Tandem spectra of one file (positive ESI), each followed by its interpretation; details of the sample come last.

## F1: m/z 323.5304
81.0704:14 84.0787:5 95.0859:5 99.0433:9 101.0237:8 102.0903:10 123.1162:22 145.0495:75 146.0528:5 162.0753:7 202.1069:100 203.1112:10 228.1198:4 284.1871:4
Low-mass fragments fit 123.1162 C9H15+, 101.0237 C4H5O3+, 81.0704 C6H9+. Observed at 183 s.

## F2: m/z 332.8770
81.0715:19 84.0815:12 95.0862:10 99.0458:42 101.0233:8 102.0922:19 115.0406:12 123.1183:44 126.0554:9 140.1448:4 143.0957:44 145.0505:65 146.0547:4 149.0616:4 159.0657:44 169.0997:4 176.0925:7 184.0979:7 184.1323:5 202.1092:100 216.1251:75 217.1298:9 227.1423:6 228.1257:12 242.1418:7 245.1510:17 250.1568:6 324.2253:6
Low-mass fragments fit 126.0554 C6H8NO2+, 101.0233 C4H5O3+, 95.0862 C7H11+, 84.0815 C5H10N+. Observed at 206 s.

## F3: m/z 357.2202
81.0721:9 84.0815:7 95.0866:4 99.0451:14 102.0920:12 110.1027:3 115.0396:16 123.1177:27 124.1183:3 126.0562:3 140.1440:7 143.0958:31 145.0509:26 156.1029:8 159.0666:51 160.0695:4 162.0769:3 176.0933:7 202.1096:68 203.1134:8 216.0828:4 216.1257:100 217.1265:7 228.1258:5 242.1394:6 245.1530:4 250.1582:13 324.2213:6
Low-mass fragments fit 140.1440 C9H18N+, 102.0920 C5H12NO+, 84.0815 C5H10N+. Observed at 206 s.

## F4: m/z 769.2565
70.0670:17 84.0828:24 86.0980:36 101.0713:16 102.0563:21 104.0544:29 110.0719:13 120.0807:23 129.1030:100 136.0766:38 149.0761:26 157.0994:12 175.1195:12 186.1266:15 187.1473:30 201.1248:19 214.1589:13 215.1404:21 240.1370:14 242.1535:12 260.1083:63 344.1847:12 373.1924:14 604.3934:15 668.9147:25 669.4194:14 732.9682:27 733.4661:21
Low-mass fragments fit 129.1030 C6H13N2O+, 120.0807 C8H10N+, 101.0713 C4H9N2O+. Observed at 239 s.

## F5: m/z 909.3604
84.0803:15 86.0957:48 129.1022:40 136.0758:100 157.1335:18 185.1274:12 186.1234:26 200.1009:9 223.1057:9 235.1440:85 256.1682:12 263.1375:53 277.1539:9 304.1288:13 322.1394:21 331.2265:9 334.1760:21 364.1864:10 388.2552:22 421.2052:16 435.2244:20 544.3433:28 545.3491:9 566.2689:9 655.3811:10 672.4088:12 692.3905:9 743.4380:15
Low-mass fragments fit 157.1335 C8H17N2O+, 136.0758 C8H10NO+, 86.0957 C5H12N+, 84.0803 C5H10N+. Observed at 281 s.

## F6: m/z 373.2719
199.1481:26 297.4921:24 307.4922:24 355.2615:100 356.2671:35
Composition C24H37O3+; not identified further. Observed at 311 s.
Assigned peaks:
355.2615 C24H35O2+
199.1481 C15H19+
Ranked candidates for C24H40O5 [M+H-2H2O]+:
cholic acid, CC(CCC(=O)O)C1CCC2C3C(O)CC4CC(O)CCC4(C)C3CC(O)C12C: 27%
not listed: 73%

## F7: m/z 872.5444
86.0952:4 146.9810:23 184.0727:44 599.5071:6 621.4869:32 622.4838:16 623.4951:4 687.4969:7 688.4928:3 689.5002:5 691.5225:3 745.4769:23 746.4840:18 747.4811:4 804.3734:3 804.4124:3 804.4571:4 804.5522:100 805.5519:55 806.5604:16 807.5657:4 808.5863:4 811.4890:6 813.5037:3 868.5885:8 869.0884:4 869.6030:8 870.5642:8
Tentative composition C47H80NNaO10P+. This ion alone may not settle the call. Observed at 548 s.
Assigned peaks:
811.4890 C45H73NaO9P+
146.9810 C2H5NaO4P+

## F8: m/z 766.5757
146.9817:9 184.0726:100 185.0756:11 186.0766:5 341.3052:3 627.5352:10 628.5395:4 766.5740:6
Tentative composition C44H81NO7P+. Likely class: Glycerophospholipids. Observed at 575 s.
Assigned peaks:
766.5740 precursor
627.5352 C41H71O4+

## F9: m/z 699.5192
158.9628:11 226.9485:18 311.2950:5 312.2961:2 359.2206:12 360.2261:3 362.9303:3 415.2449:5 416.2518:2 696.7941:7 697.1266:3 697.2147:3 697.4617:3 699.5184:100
Reads as inorganic or metal-containing ion. A better scan would help confirm this. Observed at 628 s.

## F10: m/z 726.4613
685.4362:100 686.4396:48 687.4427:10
Tentative formulas, best first: C35H68NO14+ (score 0.09, explains 95%). Observed at 682 s.

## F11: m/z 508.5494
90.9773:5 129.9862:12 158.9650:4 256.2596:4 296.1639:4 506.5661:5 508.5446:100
Reads as inorganic or metal-containing ion. A better scan would help confirm this. Observed at 723 s.

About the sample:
Source: Mus musculus
Acquired on: impact
Preparation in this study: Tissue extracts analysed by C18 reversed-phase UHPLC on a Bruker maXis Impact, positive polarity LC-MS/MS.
Material: uterus
Method: C18 RP-UHPLC positive maXis Impact
Repository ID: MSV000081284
